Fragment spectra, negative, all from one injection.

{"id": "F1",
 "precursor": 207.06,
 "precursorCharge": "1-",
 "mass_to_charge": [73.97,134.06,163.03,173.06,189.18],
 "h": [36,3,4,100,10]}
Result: Best ion formula, uncertain: C10H11N2OS-. Possibly formed in the source. Retention time: 2254 s. Energy setting: 35.

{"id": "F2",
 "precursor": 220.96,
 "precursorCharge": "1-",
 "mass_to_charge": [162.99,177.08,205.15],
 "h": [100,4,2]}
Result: Best ion formula, uncertain: C8H5Cl2O3-. What was isolated is the M+2 isotope of that ion. Retention time: 2186 s. Energy setting: 35.

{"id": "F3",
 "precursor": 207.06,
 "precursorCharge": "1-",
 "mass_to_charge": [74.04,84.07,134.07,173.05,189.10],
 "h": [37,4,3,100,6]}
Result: Best ion formula, uncertain: C10H11N2OS-. Possibly formed in the source. Retention time: 2187 s. Energy setting: 35.

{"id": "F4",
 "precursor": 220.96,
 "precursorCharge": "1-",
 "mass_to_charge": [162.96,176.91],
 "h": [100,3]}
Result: Composition C8H5Cl2O3-; not identified further. What was isolated is the M+2 isotope of that ion. Retention time: 2188 s. Energy setting: 35.

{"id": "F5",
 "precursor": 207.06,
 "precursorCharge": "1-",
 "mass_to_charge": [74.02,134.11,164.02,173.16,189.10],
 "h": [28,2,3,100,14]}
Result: Best ion formula, uncertain: C10H11N2OS-. Possibly formed in the source. Retention time: 2194 s. Energy setting: 35.

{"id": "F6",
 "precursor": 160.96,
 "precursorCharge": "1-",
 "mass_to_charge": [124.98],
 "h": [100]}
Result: Best ion formula, uncertain: C6H3Cl2O-. Retention time: 2224 s. Energy setting: 35.
Ranked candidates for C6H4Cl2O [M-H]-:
- 3,4-Dichlorophenol, Oc1ccc(Cl)c(Cl)c1 25%
- 2,5-Dichlorophenol, Oc1cc(Cl)ccc1Cl 14%
- 3,5-Dichlorophenol, Oc1cc(Cl)cc(Cl)c1 7%
- 2,4-Dichlorophenol, Oc1ccc(Cl)cc1Cl 7%
- something else 47%

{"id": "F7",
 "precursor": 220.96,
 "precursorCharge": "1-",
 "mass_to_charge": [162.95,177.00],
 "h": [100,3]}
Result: Composition C8H5Cl2O3-; not identified further. What was isolated is the M+2 isotope of that ion. Retention time: 2190 s. Energy setting: 35.

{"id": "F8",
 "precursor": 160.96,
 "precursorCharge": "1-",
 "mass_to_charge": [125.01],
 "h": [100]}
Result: Best ion formula, uncertain: C6H3Cl2O-. This scan alone may not settle the call. Retention time: 2240 s. Energy setting: 35.

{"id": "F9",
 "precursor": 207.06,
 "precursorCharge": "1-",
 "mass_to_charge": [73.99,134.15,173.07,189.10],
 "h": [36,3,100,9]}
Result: Best ion formula, uncertain: C10H11N2OS-. Possibly formed in the source. Retention time: 2192 s. Energy setting: 35.

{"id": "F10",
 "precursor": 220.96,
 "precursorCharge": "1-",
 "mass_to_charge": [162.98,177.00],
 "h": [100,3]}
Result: Best ion formula, uncertain: C8H5Cl2O3-. What was isolated is the M+2 isotope of that ion. Retention time: 2193 s. Energy setting: 35.

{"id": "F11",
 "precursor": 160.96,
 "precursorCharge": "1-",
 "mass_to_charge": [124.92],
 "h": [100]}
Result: Likely inorganic or metal-containing ion. Retention time: 2236 s. Energy setting: 35.

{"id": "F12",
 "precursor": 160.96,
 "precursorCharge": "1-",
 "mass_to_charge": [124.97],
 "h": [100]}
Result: Best ion formula, uncertain: C6H3Cl2O-. This scan alone may not settle the call. Retention time: 2243 s. Energy setting: 35.

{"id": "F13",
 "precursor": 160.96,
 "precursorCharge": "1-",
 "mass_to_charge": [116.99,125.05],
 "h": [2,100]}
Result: Best ion formula, uncertain: C6H3Cl2O-. This scan alone may not settle the call. Retention time: 2226 s. Energy setting: 35.

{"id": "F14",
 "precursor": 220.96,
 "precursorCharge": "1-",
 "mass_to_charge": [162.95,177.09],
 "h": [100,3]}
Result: Composition C8H5Cl2O3-; not identified further. What was isolated is the M+2 isotope of that ion. Retention time: 2199 s. Energy setting: 35.

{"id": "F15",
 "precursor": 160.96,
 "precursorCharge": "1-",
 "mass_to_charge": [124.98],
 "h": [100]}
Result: Ion C6H3Cl2O-, likely [M-H]- of C6H4Cl2O; structure open. Retention time: 2235 s. Energy setting: 35.
Ranked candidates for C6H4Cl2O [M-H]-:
- 2,5-Dichlorophenol, Oc1cc(Cl)ccc1Cl 26%
- 3,4-Dichlorophenol, Oc1ccc(Cl)c(Cl)c1 16%
- 2,4-Dichlorophenol, Oc1ccc(Cl)cc1Cl 8%
- something else 50%

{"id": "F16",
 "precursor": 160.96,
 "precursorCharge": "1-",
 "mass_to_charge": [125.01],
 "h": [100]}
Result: Best ion formula, uncertain: C6H3Cl2O-. This scan alone may not settle the call. Retention time: 2245 s. Energy setting: 35.

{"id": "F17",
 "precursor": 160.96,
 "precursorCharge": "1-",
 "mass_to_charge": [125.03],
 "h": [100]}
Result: Best ion formula, uncertain: C6H3Cl2O-. This scan alone may not settle the call. Retention time: 2229 s. Energy setting: 35.

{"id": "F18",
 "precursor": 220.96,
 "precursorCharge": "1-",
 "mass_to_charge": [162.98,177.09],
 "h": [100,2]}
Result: Best ion formula, uncertain: C8H5Cl2O3-. What was isolated is the M+2 isotope of that ion. Retention time: 2197 s. Energy setting: 35.

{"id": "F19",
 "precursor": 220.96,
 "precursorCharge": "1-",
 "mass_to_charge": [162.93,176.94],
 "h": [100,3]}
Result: Tentatively 2,4-Dichlorophenoxyacetic acid, O=C(O)COc1ccc(Cl)cc1Cl (C8H6Cl2O3, [M-H]-). What was isolated is the M+2 isotope of that ion. Retention time: 2219 s. Energy setting: 35.

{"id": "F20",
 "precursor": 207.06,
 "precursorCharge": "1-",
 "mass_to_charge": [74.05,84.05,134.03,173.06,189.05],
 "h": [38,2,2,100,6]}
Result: Best ion formula, uncertain: C10H11N2OS-. Possibly formed in the source. Retention time: 2190 s. Energy setting: 35.

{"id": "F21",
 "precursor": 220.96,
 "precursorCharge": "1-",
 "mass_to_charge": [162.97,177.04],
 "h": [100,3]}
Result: Best ion formula, uncertain: C8H5Cl2O3-. What was isolated is the M+2 isotope of that ion. Retention time: 2213 s. Energy setting: 35.

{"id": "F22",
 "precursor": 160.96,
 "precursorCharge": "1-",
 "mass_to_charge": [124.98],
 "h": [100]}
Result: Best ion formula, uncertain: C6H3Cl2O-. Possibly formed in the source. Retention time: 2192 s. Energy setting: 35.

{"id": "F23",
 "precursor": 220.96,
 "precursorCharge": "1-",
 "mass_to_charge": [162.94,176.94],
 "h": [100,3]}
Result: Tentatively 2,4-Dichlorophenoxyacetic acid, O=C(O)COc1ccc(Cl)cc1Cl (C8H6Cl2O3, [M-H]-). Class: Benzene and substituted derivatives. What was isolated is the M+2 isotope of that ion. Retention time: 2191 s. Energy setting: 35.

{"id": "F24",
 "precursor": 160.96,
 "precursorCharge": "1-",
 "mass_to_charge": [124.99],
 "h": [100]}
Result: Best ion formula, uncertain: C6H3Cl2O-. This scan alone may not settle the call. Retention time: 2231 s. Energy setting: 35.

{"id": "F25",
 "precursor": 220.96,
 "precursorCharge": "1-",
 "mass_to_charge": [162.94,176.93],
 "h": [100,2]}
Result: Tentatively 2,4-Dichlorophenoxyacetic acid, O=C(O)COc1ccc(Cl)cc1Cl (C8H6Cl2O3, [M-H]-). What was isolated is the M+2 isotope of that ion. Retention time: 2215 s. Energy setting: 35.

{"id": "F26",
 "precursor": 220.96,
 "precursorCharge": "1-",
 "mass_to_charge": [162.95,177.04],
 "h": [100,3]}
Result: Composition C8H5Cl2O3-; not identified further. What was isolated is the M+2 isotope of that ion. Retention time: 2220 s. Energy setting: 35.

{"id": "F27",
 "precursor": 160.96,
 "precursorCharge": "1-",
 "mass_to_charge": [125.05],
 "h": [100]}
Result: Best ion formula, uncertain: C6H3Cl2O-. This scan alone may not settle the call. Retention time: 2238 s. Energy setting: 35.

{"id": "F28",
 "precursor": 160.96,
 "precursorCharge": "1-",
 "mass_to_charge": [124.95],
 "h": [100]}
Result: Composition C6H3Cl2O-; not identified further. Possibly formed in the source. Retention time: 2252 s. Energy setting: 35.

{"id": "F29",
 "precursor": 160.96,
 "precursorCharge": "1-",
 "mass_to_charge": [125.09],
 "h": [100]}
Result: Best ion formula, uncertain: C6H3Cl2O-. This scan alone may not settle the call. Retention time: 2222 s. Energy setting: 35.

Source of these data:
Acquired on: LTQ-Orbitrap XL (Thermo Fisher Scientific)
Run details: a blank or control run
Dataset: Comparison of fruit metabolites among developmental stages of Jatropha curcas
